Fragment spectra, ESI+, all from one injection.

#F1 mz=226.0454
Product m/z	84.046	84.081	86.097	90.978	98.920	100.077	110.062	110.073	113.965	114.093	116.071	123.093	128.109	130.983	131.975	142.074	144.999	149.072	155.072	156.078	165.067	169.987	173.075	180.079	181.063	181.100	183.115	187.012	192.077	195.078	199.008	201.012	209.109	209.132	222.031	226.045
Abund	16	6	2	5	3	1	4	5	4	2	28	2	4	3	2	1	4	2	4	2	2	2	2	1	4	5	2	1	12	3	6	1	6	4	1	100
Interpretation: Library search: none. Formula: undetermined. Observed at 0.5 min.

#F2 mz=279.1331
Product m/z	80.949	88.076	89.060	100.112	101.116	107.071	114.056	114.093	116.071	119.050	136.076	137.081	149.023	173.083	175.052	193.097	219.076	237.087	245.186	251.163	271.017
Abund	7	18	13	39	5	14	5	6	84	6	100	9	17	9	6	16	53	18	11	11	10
ann	-	C4H10NO+	-	C6H14N+	-	C4H11O3+	C5H8NO2+	-	C5H10NO2+	C8H7O+	C8H10NO+	-	C8H5O3+	-	-	C10H13N2O2+	C11H11N2O3+	C11H13N2O4+	-	-	-
Interpretation: Likely tyrosyl-proline, NC(Cc1ccc(O)cc1)C(=O)N1CCCC1C(=O)O or a close isomer (C14H18N2O4, [M+H]+). Class: Carboxylic acids and derivatives. Observed at 0.7 min.
Candidates for C14H18N2O4 [M+H]+, with the chance of each: tyrosyl-proline, NC(Cc1ccc(O)cc1)C(=O)N1CCCC1C(=O)O: 41% | not listed: 59%

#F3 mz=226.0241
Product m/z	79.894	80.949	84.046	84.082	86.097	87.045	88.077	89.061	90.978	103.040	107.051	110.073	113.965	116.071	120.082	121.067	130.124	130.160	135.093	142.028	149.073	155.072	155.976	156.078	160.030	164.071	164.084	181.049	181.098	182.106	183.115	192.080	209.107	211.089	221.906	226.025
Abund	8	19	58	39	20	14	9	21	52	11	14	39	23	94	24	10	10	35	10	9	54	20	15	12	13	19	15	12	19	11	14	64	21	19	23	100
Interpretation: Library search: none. Formula: undetermined. Observed at 0.6 min.

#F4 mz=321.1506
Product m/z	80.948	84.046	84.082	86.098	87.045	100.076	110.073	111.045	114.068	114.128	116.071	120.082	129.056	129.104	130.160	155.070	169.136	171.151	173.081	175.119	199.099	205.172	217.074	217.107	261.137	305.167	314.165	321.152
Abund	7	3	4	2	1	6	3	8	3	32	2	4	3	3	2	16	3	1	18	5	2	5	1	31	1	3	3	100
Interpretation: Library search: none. Formula: undetermined. Low-mass fragments fit 114.128 C7H16N+, 111.045 C6H7O2+, 100.076 C5H10NO+, 86.098 C5H12N+. Observed at 0.6 min.

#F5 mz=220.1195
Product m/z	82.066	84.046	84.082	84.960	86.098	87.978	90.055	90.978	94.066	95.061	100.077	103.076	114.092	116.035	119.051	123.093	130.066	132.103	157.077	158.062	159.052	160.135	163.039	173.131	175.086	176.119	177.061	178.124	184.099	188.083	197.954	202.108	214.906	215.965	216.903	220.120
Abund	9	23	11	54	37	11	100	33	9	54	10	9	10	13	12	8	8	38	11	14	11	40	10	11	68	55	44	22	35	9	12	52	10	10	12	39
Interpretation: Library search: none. Formula: undetermined. Mass differences fit 2 H2O to 184.099. Low-mass fragments fit 116.035 C4H6NO3+, 114.092 C6H12NO+, 103.076 C5H11O2+, 95.061 C5H7N2+, 90.055 C3H8NO2+, 86.098 C5H12N+. Possible markers: 86.098 (leucine or isoleucine immonium). Observed at 0.7 min.

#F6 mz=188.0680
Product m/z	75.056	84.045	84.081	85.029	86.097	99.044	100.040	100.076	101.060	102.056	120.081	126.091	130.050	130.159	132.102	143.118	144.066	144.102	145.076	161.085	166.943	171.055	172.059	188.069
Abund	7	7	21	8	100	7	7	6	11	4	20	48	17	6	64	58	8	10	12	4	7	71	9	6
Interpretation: Composition C9H11NNaO2+; not identified further. This ion alone may not settle the call. Much of the strong signal is not assigned to this ion. Observed at 0.6 min.

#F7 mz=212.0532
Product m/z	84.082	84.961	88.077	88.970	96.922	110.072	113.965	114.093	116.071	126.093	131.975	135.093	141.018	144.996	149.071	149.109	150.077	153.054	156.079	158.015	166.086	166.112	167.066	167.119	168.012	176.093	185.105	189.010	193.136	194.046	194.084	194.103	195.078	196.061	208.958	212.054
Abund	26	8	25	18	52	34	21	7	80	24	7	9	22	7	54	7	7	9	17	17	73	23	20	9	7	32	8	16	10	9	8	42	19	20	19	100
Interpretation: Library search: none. Formula: undetermined. Low-mass fragments fit 116.071 C5H10NO2+. Observed at 0.5 min.

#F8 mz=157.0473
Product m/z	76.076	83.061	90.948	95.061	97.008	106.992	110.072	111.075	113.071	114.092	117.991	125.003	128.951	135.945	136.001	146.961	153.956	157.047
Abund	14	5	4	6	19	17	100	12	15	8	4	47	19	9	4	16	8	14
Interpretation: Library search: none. Formula: undetermined. Observed at 0.5 min.

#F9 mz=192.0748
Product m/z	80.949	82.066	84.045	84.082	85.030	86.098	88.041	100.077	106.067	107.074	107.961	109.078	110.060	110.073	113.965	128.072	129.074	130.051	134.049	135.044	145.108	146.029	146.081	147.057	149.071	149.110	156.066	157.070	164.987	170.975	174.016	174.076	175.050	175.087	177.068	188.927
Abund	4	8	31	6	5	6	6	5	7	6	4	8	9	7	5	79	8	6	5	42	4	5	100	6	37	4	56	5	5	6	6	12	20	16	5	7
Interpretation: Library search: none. Formula: undetermined. Low-mass fragments fit 146.081 C6H12NO3+, 110.060 C6H8NO+, 84.045 C4H6NO+, 82.066 C5H8N+. Possible markers: 84.045 (glutamate or glutamine fragment). Observed at 0.5 min.

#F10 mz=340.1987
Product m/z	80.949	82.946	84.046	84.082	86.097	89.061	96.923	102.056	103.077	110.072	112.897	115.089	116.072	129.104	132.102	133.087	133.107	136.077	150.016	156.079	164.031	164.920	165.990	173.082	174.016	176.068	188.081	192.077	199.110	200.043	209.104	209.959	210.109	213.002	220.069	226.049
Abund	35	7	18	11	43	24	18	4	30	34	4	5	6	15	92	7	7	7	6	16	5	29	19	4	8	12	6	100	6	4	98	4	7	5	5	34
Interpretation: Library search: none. Formula: undetermined. Low-mass fragments fit 136.077 C8H10NO+, 116.072 C5H10NO2+, 86.097 C5H12N+, 84.082 C5H10N+. Possible markers: 86.097 (leucine or isoleucine immonium). Observed at 0.5 min.

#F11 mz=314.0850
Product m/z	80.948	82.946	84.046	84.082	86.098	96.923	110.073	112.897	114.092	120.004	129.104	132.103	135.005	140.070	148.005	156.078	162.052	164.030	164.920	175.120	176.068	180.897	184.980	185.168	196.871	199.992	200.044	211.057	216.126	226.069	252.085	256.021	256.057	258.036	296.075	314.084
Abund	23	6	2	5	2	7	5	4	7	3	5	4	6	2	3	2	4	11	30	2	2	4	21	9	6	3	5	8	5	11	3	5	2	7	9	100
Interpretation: Ion formula probably C11H17NNaO8+. Observed at 0.4 min.

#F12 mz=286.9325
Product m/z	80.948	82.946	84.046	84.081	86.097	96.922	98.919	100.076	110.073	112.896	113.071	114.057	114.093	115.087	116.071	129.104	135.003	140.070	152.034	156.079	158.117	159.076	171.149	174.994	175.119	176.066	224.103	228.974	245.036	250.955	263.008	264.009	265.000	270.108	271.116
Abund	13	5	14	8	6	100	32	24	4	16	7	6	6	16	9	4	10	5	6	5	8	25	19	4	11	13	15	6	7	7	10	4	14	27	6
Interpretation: Likely inorganic or metal-containing ion. A better scan would help confirm this. Observed at 0.4 min.

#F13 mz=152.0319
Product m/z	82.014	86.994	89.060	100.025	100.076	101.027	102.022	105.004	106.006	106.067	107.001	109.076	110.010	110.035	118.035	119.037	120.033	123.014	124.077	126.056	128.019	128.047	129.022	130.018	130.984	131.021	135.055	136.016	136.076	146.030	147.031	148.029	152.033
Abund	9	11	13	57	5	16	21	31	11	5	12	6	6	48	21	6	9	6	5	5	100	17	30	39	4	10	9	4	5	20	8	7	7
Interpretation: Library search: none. Formula: undetermined. Observed at 0.4 min.

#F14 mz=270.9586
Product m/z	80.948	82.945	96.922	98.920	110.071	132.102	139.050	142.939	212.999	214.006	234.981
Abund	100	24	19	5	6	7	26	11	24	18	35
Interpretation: Likely inorganic or metal-containing ion. Observed at 0.4 min.

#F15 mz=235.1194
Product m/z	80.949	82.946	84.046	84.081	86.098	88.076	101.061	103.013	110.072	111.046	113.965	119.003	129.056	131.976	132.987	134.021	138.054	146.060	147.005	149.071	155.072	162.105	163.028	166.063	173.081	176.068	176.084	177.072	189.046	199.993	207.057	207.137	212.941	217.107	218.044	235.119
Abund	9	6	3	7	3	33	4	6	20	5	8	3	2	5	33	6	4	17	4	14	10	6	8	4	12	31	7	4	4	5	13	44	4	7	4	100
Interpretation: Ion formula probably C11H15N4O2+. A better scan would help confirm this. Observed at 0.5 min.

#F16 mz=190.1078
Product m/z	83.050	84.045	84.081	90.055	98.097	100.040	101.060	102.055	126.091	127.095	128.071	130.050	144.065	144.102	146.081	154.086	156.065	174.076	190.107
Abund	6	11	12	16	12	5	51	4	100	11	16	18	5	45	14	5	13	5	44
ann	C5H7O+	C4H6NO+	C5H10N+	C3H8NO2+	C6H12N+	C4H6NO2+	C5H9O2+	C4H8NO2+	C7H12NO+	-	C6H10NO2+	C5H8NO3+	C6H10NO3+	C7H14NO2+	C6H12NO3+	C8H12NO2+	C7H10NO3+	C7H12NO4+	C8H16NO4+ precursor
Interpretation: Composition C8H16NO4+; not identified further. Class: Carboxylic acids and derivatives. A better scan would help confirm this. Observed at 0.4 min.

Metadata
Sample origin: Homo sapiens
Acquired on: Q Exactive
Study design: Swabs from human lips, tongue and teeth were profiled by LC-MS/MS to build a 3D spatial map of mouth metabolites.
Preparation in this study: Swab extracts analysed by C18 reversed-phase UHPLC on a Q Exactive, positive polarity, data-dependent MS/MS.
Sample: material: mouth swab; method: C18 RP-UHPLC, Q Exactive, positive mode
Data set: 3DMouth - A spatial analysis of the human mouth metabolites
